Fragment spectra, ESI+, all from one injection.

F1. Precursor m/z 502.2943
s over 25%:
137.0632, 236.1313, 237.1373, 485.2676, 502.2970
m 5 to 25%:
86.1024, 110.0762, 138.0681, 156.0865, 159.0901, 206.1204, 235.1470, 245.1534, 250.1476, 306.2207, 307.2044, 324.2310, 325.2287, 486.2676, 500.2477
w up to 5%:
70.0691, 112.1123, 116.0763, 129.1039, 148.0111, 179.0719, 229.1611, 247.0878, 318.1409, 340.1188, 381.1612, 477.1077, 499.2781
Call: Likely formula C27H39N3O6 ([M+H]+, ion C27H40N3O6+). RT = 214 s.
Peak formulas, by exact mass: 112.1123 C7H14N+; 129.1039 C6H13N2O+; 179.0719 C10H11O3+; 206.1204 C12H16NO2+; 229.1611 C16H21O+; 235.1470 C13H19N2O2+; 236.1313 C13H18NO3+; 247.0878 C16H11N2O+; 307.2044 C17H27N2O3+; 324.2310 C17H30N3O3+; 325.2287 C21H29N2O+; 485.2676 C27H37N2O6+ (loss of NH3); 502.2970 C27H40N3O6+ precursor
Structure candidates for C27H39N3O6 [M+H]+, most likely first: 7% COc1cc(CCC(=O)NCCCCNCCCNC(=O)CCc2ccc(O)c(OC)c2)ccc1O (in silico); 4% COc1cc(CCC(=O)NCCCCN(CCCN)C(=O)CCc2ccc(O)c(OC)c2)ccc1O (in silico); 3% COc1ccc(CCC(=O)NCCCCNCCCNC(=O)CCc2ccc(OC)c(O)c2)cc1O (in silico); 86% none of these

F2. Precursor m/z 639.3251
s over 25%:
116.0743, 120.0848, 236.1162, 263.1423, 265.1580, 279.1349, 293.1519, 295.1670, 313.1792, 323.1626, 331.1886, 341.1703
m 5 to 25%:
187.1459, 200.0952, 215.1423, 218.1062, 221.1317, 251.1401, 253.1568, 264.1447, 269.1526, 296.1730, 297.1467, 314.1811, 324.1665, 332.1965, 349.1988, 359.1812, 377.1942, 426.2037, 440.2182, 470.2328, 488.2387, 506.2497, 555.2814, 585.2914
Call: Ion formula probably C30H47N4O11+. RT = 216 s.
Peak formulas, by exact mass: 187.1459 C9H19N2O2+; 251.1401 C13H19N2O3+; 253.1568 C13H21N2O3+; 269.1526 C13H21N2O4+; 279.1349 C14H19N2O4+; 293.1519 C15H21N2O4+; 295.1670 C15H23N2O4+; 297.1467 C14H21N2O5+; 323.1626 C16H23N2O5+; 331.1886 C15H27N2O6+; 377.1942 C16H29N2O8+; 585.2914 C30H41N4O8+ (loss of 3 H2O)
Structure candidates for C30H46N4O11 [M+H]+, most likely first: 14% CC(C)CC(NC(=O)C(NCC(=O)C(O)C(O)C(O)CO)C(C)O)C(=O)NC(Cc1ccccc1)C(=O)N1CCCC1C(=O)O (in silico); 86% none of these

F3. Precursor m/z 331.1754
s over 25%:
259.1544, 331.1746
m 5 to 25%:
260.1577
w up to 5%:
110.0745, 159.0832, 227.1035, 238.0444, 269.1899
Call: Formula candidates: C20H27O2S+ (score 0.09, explains 75%). RT = 225 s

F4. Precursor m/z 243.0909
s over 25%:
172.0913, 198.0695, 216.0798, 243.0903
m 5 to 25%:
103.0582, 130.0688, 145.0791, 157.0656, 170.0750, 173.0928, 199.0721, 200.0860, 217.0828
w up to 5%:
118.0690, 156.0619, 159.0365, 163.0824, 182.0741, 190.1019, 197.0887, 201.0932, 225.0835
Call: [M+H]+ of C12H10N4O2, probably lumichrome, Cc1cc2nc3[nH]c(=O)[nH]c(=O)c3nc2cc1C. Some main peaks are unassigned, so the spectrum may be mixed. RT = 226 s

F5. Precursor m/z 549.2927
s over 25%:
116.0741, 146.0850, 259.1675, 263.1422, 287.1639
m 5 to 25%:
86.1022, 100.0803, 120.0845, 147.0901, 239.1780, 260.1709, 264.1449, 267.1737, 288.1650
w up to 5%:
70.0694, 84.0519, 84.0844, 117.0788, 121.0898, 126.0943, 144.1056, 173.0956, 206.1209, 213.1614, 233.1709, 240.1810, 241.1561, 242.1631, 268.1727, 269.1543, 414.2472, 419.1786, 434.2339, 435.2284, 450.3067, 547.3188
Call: Ion formula probably C27H41N4O8+. RT = 228 s.
Peak formulas, by exact mass: 239.1780 C13H23N2O2+; 259.1675 C12H23N2O4+

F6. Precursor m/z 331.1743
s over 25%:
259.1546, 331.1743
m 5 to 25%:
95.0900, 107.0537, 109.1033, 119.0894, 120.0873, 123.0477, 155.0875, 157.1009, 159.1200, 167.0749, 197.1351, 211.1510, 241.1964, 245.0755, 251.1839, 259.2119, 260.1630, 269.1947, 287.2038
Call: Formula candidates: C20H27O2S+ (score 0.22, explains 74%). RT = 229 s

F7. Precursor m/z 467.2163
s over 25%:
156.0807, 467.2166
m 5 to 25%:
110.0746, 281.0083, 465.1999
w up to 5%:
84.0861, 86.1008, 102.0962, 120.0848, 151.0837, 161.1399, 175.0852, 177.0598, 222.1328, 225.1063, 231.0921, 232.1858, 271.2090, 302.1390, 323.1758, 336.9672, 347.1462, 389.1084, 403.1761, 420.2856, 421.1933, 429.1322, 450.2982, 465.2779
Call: Ion formula probably C24H32N2NaO6+. Another ion of the same compound would help confirm this. RT = 242 s.
Peak formulas, by exact mass: 151.0837 C6H12N2NaO+; 175.0852 C8H12N2NaO+; 222.1328 C9H20NO5+; 271.2090 C19H27O+; 347.1462 C17H24NaO6+; 467.2166 C24H32N2NaO6+ precursor

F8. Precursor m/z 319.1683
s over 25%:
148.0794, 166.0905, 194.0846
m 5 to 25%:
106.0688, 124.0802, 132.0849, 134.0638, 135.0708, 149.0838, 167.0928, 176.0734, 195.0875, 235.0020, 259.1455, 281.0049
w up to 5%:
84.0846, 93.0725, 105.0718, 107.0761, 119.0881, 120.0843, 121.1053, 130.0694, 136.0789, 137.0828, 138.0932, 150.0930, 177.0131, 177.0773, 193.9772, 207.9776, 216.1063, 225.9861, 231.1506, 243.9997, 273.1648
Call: The ion is C17H23N2O4+. This scan alone may not settle the call. Some main peaks are unassigned, so the spectrum may be mixed. RT = 243 s

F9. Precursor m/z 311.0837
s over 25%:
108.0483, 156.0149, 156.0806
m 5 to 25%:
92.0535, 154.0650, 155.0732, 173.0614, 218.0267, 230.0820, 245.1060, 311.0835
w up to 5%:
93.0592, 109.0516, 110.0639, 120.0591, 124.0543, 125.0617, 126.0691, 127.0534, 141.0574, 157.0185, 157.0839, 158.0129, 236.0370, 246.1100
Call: [M+H]+ of C12H14N4O4S, probably Sulfadimethoxine, COc1cc(NS(=O)(=O)c2ccc(N)cc2)nc(OC)n1. Class: Benzene and substituted derivatives. RT = 246 s.
Peak formulas, by exact mass: 92.0535 C3H10NS+; 108.0483 C3H10NOS+; 156.0806 C11H10N+; 245.1060 C12H13N4O2+ (loss of H2O2S); 311.0835 C12H15N4O4S+ precursor
Structure candidates for C12H14N4O4S [M+H]+, most likely first: 79% Sulfadimethoxine, COc1cc(NS(=O)(=O)c2ccc(N)cc2)nc(OC)n1; 9% sulphamoprine, COc1cc(OC)nc(NS(=O)(=O)c2ccc(N)cc2)n1; 5% Sulfadoxine, COc1ncnc(NS(=O)(=O)c2ccc(N)cc2)c1OC; 7% none of these

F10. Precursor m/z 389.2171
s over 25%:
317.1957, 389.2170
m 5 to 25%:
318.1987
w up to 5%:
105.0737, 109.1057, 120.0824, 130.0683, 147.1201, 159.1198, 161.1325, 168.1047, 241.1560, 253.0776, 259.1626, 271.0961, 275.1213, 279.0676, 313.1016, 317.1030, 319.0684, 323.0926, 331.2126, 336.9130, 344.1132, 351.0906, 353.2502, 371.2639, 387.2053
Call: Likely formula C17H34O8 ([M+Na]+, ion C17H34NaO8+). This scan alone may not settle the call. RT = 250 s.
Structure candidates for C17H34O8 [M+Na]+, most likely first: 23% CCCCOCCOCCOCCOCCOCCOCCC(=O)O; 77% none of these

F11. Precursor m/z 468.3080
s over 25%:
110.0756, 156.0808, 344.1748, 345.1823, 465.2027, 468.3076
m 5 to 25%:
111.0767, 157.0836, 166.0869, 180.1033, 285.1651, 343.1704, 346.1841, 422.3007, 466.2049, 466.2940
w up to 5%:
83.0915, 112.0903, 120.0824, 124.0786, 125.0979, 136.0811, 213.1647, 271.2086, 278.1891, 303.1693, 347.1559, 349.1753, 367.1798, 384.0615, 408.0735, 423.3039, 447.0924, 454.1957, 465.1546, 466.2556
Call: Ion formula probably C24H42N3O6+. This scan alone may not settle the call. RT = 250 s

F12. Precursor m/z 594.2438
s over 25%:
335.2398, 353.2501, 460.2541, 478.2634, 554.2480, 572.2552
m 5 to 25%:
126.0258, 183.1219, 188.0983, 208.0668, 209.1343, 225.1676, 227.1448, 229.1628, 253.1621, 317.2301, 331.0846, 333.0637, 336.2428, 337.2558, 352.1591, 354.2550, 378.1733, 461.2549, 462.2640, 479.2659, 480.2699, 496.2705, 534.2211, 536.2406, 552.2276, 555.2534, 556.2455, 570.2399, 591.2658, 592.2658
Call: Likely formula C26H43NO10S2 ([M+H]+, ion C26H44NO10S2+). Class: Steroids and steroid derivatives. RT = 252 s.
Peak formulas, by exact mass: 183.1219 C11H19S+; 208.0668 C7H14NO4S+; 209.1343 C16H17+; 225.1676 C14H25S+; 227.1448 C16H19O+; 229.1628 C13H25OS+; 331.0846 C14H19O7S+; 333.0637 C13H17O8S+; 534.2211 C24H40NO8S2+ (loss of C2H4O2); 536.2406 C24H42NO8S2+ (loss of C2H2O2)
Structure candidates for C26H43NO10S2 [M+H]+, most likely first: 4% CC(CCC(=O)NCCS(=O)(=O)O)C1CCC2C3C(=O)CC4CC(OS(=O)(=O)O)CCC4(C)C3CC(O)C12C (in silico); 3% CC(CCC(=O)NCCS(=O)(=O)O)C1CCC2C3C(OS(=O)(=O)O)CC4CC(=O)CCC4(C)C3CC(O)C12C (in silico); 3% CC(CCC(=O)NCCS(=O)(=O)O)C1CCC2C3C(O)CC4CC(=O)CCC4(C)C3CC(OS(=O)(=O)O)C12C (in silico); 90% none of these

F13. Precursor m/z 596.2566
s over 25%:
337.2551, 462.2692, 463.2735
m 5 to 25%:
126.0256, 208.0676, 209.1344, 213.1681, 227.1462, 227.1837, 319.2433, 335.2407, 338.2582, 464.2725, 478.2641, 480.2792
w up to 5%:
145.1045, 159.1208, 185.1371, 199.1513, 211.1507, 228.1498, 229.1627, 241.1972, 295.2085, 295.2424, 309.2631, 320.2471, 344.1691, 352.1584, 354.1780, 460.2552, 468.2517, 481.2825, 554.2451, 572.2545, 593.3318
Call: [M+H]+ of C26H45NO10S2; a weak lead is 3-Sulfocholyltaurine, CC(CCC(=O)NCCS(=O)(=O)O)C1CCC2C3C(O)CC4CC(OS(=O)(=O)O)CCC4(C)C3CC(O)C12C or something close to it. Class: Steroids and steroid derivatives. RT = 257 s.
Peak formulas, by exact mass: 159.1208 C9H19S+; 199.1513 C12H23S+; 209.1344 C16H17+; 213.1681 C13H25S+; 227.1837 C14H27S+; 319.2433 C24H31+
Structure candidates for C26H45NO10S2 [M+H]+, most likely first: 40% 3-Sulfocholyltaurine, CC(CCC(=O)NCCS(=O)(=O)O)C1CCC2C3C(O)CC4CC(OS(=O)(=O)O)CCC4(C)C3CC(O)C12C; 13% CC(CCC(=O)NCCS(=O)(=O)O)C1CCC2C3C(OS(=O)(=O)O)CC4CC(O)CCC4(C)C3CC(O)C12C; 6% CC(CCC(=O)NCCS(=O)(=O)O)C1CCC2C3C(OS(=O)(=O)O)C(O)C4CC(O)CCC4(C)C3CCC12C; 41% none of these

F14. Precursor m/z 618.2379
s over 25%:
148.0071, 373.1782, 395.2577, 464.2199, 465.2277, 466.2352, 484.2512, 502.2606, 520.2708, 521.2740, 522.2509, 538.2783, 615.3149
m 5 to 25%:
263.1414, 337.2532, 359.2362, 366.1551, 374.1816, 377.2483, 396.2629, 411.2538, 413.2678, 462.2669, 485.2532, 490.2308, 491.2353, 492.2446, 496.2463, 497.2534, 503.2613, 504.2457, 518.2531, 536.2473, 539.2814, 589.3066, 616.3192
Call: Likely formula C26H45NO10S2 ([M+Na]+, ion C26H45NNaO10S2+). Class: Steroids and steroid derivatives. This scan alone may not settle the call. RT = 259 s.
Peak formulas, by exact mass: 148.0071 C4H6NO3S+; 413.2678 C24H38NaO4+; 464.2199 C21H38NO6S2+; 465.2277 C23H38NaO6S+; 466.2352 C21H40NO6S2+; 496.2463 C22H42NO7S2+; 497.2534 C24H42NaO7S+; 522.2509 C25H41NNaO7S+ (loss of CH4O3S)

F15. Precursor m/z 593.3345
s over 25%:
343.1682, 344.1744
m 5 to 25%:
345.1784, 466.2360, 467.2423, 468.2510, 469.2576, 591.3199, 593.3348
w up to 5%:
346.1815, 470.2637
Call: Likely formula C33H44N4O6 ([M+H]+, ion C33H45N4O6+). Class: Tetrapyrroles and derivatives. RT = 261 s.
Peak formulas, by exact mass: 466.2360 C26H32N3O5+; 467.2423 C28H35O6+; 468.2510 C26H34N3O5+; 469.2576 C28H37O6+; 593.3348 C33H45N4O6+ precursor
Structure candidates for C33H44N4O6 [M+H]+, most likely first: 12% CCC1=C(C)C(=O)NC1CC1=NC(=Cc2[nH]c(CC3NC(=O)C(CC)C3C)c(C)c2CCC(=O)O)C(CCC(=O)O)=C1C (in silico); 4% CCC=C(C)C(Cc1[nH]c(C=C2N=C(CC3NC(=O)C(C)=C3CC)C(C)=C2CCC(=O)O)c(CCC(=O)O)c1C)NC=O; 84% none of these

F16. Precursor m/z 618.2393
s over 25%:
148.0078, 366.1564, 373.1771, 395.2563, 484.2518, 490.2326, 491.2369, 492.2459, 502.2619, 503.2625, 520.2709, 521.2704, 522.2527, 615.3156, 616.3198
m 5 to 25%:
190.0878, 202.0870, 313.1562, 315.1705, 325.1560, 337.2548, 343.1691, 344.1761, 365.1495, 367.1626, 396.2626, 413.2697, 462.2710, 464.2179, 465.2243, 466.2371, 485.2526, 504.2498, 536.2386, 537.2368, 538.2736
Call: Likely formula C26H45NO10S2 ([M+Na]+, ion C26H45NNaO10S2+). Class: Steroids and steroid derivatives. RT = 262 s.
Peak formulas, by exact mass: 148.0078 C4H6NO3S+; 190.0878 C11H12NO2+; 520.2709 C26H43NNaO6S+ (loss of H2O4S)

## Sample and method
Organism: Mus musculus
Mass spectrometer: impact
Sample metadata: material: feces; health: Chagas disease (infected); method: LC-MS C18 positive ESI, maXis Impact; latitude and longitude as deposited: 32.84 N, 117.26 W; extract: 50% methanol; time: day 14 post-infection; treatment: Trypanosoma cruzi infection (CL+Luc); infection phase: post
